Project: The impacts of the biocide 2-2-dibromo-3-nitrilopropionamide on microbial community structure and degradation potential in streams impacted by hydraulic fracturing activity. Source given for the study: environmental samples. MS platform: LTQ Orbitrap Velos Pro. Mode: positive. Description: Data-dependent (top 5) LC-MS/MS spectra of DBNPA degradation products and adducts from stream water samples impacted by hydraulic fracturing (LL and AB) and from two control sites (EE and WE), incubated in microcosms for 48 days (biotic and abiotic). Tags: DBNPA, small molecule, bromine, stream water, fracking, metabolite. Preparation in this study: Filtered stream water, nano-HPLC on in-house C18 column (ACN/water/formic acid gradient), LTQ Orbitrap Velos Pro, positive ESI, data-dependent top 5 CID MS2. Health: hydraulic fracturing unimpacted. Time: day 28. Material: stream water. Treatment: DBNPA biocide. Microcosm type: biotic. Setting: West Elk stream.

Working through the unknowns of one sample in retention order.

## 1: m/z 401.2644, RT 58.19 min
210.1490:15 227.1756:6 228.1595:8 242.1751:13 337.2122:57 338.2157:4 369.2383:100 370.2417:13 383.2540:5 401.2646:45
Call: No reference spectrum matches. No formula scored well.

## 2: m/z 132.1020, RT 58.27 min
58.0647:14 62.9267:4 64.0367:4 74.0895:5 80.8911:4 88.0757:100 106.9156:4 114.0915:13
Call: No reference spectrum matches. No formula scored well. Fragments with one fitting formula: 88.0757 C4H10NO+, 58.0647 C3H8N+.

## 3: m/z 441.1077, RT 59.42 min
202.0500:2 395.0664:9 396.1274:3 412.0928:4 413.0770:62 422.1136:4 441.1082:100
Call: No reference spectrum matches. No formula scored well.

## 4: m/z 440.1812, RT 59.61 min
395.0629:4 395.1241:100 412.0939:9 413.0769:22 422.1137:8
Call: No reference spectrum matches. No formula scored well.

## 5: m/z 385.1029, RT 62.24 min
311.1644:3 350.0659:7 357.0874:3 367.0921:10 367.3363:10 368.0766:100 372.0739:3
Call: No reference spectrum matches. No formula scored well.

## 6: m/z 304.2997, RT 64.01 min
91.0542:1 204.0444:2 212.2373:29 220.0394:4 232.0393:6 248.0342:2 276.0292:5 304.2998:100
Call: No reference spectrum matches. No formula scored well.

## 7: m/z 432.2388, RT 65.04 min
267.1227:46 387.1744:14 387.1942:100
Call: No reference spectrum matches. No formula scored well.

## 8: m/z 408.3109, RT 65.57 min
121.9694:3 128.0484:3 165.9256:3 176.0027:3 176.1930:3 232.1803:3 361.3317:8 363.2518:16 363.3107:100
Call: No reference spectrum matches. No formula scored well.

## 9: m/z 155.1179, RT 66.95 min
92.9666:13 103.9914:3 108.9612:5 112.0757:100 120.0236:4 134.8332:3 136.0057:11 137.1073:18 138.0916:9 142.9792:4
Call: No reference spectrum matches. No formula scored well. Fragments with one fitting formula: 137.1073 C8H13N2+.

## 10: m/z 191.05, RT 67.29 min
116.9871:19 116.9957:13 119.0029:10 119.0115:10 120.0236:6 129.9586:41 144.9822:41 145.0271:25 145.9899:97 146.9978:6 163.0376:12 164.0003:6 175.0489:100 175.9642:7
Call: Likely calcium adduct ion: CaC5H14N3Cl+.

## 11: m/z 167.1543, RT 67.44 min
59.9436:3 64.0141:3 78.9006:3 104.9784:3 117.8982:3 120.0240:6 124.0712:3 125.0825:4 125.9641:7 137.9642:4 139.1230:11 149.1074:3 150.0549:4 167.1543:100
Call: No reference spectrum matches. No formula scored well. Fragments with one fitting formula: 139.1230 C8H15N2+.

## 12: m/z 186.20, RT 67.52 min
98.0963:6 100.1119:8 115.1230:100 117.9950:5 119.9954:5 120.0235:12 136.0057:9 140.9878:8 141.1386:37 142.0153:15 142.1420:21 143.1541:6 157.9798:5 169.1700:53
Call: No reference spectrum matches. No formula scored well.

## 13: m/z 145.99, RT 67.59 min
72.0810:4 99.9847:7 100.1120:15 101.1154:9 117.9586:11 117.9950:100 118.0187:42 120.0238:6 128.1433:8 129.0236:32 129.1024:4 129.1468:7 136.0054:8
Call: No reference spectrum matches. No formula scored well.
